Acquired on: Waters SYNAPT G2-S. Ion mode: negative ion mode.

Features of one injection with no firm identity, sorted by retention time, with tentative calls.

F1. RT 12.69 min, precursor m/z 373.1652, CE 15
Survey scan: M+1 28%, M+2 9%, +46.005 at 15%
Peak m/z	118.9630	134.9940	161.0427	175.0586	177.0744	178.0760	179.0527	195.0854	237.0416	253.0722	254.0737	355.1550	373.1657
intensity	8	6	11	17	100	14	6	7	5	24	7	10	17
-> No formula scored well. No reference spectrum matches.

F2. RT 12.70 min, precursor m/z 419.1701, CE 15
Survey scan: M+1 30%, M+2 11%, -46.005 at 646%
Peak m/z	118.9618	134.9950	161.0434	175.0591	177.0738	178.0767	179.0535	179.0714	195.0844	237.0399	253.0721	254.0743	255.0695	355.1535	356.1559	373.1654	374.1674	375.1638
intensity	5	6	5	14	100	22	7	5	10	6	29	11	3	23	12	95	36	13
assignment	-	C4H7OS2-	C10H9S-	C11H11S-	C11H13S-	-	C10H11OS-	C10H11O3-	C11H15OS-	C12H13OS2- loss of C11H18O2	C13H17OS2- loss of C10H14O2	-	-	-	-	C22H29OS2- loss of CH2O2	-	-
-> Best ion formula, uncertain: C23H31O3S2-. (p = 0.65)

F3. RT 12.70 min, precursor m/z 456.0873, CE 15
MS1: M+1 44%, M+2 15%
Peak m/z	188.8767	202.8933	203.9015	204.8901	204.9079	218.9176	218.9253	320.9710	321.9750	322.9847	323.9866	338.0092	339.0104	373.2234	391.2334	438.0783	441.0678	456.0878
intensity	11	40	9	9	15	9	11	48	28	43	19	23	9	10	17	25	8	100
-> Likely inorganic or metal-containing ion. (p = 0.80)

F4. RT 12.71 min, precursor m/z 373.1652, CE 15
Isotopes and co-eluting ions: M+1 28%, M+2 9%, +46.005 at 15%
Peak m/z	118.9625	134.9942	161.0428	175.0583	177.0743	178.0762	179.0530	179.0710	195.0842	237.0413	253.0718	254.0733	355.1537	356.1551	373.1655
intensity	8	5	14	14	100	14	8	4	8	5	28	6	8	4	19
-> No formula scored well. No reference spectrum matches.

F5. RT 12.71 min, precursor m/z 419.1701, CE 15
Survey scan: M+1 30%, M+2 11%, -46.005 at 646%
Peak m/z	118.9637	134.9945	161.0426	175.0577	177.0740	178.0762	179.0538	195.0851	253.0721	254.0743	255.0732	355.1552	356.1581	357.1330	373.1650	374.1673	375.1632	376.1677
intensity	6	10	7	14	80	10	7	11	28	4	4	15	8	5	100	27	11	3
assignment	C3H3OS2-	C4H7OS2-	C10H9S-	C11H11S-	C11H13S-	-	C10H11OS-	C11H15OS-	C13H17OS2- loss of C10H14O2	-	-	C22H27S2- loss of CH2O2 + H2O	-	-	C22H29OS2- loss of CH2O2	-	-	-
-> Best ion formula, uncertain: C23H31O3S2-. (p = 0.65)

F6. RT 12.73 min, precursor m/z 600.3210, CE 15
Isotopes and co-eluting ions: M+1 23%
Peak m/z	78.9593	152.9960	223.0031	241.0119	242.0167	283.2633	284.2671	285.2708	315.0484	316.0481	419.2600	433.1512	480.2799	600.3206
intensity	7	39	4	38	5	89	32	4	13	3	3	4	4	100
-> Likely the lipid LPI 18:0 (C27H53O12P, [M-H]-). The selected precursor is its M+1 isotope peak. (p = 0.79)

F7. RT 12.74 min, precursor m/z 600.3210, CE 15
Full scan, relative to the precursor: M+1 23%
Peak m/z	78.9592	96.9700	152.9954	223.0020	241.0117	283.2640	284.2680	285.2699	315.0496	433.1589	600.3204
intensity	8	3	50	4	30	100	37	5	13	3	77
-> Likely the lipid LPI 18:0 (C27H53O12P, [M-H]-). The selected precursor is its M+1 isotope peak. (p = 0.79)

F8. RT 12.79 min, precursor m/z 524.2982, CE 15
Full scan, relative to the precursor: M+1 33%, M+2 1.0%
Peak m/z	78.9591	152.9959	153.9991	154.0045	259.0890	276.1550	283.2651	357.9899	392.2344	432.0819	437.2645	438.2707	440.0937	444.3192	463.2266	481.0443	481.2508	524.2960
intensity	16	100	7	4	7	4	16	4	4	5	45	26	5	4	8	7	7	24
assignment	O3P-	C3H6O5P-	-	-	-	-	C18H35O2-	-	C22H35NO3P- loss of C2H12O6	-	-	-	-	-	-	-	-	C24H47NO9P- precursor
-> Likely the lipid LPS 18:0 (C24H48NO9P, [M-H]-). (p = 0.75)

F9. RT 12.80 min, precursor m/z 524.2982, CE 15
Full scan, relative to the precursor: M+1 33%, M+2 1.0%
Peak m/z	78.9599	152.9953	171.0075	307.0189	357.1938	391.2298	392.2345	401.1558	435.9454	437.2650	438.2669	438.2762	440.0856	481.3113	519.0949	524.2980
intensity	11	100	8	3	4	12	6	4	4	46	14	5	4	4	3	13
assignment	O3P-	C3H6O5P-	-	-	-	-	-	-	-	C21H42O7P- loss of C3H5NO2	-	-	-	-	-	C24H47NO9P- precursor
-> Tentatively the lipid LPS 18:0 (C24H48NO9P, [M-H]-). This scan alone may not settle the call. (p = 0.69)

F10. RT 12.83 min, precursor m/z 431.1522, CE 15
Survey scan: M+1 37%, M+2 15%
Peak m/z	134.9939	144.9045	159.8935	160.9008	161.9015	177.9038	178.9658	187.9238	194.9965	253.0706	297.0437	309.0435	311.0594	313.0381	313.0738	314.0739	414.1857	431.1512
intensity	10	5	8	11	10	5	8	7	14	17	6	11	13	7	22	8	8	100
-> Tentative formulas, best first: C23H27O6S-, score 0.35. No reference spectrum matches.

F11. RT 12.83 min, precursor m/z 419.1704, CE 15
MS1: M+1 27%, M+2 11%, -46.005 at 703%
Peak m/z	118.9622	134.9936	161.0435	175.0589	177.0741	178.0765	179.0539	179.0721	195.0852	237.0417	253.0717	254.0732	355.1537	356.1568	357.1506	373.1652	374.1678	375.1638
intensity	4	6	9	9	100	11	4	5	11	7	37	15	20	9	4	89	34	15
assignment	C3H3OS2-	C4H7OS2-	C10H9S-	C11H11S-	C11H13S-	-	-	C10H11O3-	C11H15OS-	C12H13OS2- loss of C11H18O2	C13H17OS2- loss of C10H14O2	-	-	-	-	C22H29OS2- loss of CH2O2	-	-
-> Best ion formula, uncertain: C23H31O3S2-. (p = 0.65)

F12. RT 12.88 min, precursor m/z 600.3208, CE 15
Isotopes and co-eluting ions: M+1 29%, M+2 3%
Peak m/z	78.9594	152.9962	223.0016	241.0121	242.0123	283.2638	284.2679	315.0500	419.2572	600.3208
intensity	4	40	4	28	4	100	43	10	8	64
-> Likely the lipid LPI 18:0 (C27H53O12P, [M-H]-). The selected precursor is its M+1 isotope peak. (p = 0.79)

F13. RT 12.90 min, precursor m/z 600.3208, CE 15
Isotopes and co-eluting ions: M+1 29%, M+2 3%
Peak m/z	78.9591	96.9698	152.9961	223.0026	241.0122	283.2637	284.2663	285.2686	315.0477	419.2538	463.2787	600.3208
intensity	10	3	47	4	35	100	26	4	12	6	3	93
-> Likely the lipid LPI 18:0 (C27H53O12P, [M-H]-). The selected precursor is its M+1 isotope peak. (p = 0.79)

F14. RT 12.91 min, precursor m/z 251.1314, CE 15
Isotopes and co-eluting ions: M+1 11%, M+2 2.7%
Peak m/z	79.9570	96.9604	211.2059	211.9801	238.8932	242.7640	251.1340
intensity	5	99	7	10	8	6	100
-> Tentative formulas, best first: C11H23O4S-, score 0.51. Top candidate: [M-H]- of C11H24O4S. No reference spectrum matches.

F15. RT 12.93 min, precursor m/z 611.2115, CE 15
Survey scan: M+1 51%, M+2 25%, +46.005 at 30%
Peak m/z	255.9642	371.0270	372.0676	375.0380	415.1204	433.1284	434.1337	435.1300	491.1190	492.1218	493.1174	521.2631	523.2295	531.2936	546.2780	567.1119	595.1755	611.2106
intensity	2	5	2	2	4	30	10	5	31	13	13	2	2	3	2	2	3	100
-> No formula scored well. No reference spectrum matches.

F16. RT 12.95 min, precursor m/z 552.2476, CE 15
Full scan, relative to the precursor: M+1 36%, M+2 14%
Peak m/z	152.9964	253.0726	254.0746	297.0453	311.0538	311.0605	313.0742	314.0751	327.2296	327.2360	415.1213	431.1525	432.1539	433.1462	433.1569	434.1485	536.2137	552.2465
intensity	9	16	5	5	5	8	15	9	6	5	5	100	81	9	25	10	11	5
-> No formula scored well. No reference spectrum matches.

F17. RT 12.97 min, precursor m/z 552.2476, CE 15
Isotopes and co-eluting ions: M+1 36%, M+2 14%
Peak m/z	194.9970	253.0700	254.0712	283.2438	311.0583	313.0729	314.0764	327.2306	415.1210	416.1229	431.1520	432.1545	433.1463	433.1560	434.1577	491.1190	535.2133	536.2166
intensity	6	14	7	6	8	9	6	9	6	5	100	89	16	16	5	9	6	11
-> No formula scored well. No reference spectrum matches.

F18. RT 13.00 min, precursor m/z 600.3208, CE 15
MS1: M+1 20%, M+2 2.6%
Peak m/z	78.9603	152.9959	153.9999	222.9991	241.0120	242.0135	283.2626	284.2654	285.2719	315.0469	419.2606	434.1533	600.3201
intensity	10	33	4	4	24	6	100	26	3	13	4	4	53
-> Likely the lipid LPI 18:0 (C27H53O12P, [M-H]-). The selected precursor is its M+1 isotope peak. (p = 0.79)

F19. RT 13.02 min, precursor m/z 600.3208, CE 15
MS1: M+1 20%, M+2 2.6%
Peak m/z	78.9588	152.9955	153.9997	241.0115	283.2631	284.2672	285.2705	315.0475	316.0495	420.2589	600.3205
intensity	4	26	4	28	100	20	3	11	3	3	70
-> Likely the lipid LPI 18:0 (C27H53O12P, [M-H]-). The selected precursor is its M+1 isotope peak. (p = 0.79)

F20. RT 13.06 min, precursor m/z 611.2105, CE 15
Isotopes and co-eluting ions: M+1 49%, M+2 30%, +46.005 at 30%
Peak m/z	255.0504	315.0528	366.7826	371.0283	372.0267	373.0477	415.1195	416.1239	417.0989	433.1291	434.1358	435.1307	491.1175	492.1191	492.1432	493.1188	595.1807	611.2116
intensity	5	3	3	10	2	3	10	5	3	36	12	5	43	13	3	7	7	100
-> No formula scored well. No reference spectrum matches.

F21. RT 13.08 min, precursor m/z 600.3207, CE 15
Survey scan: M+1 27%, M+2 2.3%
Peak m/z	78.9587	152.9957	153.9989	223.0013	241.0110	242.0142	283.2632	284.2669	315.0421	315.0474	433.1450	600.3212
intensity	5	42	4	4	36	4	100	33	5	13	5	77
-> Likely the lipid LPI 18:0 (C27H53O12P, [M-H]-). The selected precursor is its M+1 isotope peak. (p = 0.79)

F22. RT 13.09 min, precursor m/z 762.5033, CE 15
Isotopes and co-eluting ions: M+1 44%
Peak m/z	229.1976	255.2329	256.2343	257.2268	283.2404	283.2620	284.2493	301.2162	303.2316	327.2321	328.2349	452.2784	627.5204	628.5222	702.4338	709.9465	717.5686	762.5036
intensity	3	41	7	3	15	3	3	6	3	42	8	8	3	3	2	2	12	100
assignment	-	C16H31O2-	-	C19H29-	-	-	-	C20H29O2-	C20H31O2-	C22H31O2-	-	-	-	-	-	-	-	C43H73NO8P- precursor
-> Likely the lipid PE 38:6 (C43H74NO8P, [M-H]-). (p = 0.82)

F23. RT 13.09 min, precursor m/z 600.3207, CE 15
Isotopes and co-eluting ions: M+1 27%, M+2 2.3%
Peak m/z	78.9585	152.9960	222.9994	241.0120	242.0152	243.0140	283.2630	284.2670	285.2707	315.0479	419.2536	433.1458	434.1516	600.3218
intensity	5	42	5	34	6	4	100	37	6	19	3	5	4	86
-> Likely the lipid LPI 18:0 (C27H53O12P, [M-H]-). The selected precursor is its M+1 isotope peak. (p = 0.79)

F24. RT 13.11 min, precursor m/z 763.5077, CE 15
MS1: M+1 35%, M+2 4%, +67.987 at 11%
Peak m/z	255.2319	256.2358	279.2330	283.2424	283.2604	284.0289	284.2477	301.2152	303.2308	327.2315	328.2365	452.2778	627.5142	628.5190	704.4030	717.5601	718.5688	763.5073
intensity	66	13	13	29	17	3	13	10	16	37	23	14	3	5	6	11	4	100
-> Likely the lipid PE 38:6 (C43H74NO8P, [M-H]-). The selected precursor is its M+1 isotope peak. (p = 0.88)

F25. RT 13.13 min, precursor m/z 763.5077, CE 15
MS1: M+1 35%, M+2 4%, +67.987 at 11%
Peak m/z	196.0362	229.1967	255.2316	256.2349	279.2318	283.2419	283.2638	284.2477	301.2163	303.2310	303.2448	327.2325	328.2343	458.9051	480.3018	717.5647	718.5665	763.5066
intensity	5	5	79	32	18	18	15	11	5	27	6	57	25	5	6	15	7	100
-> Likely the lipid PE 38:6 (C43H74NO8P, [M-H]-). The selected precursor is its M+1 isotope peak. (p = 0.88)
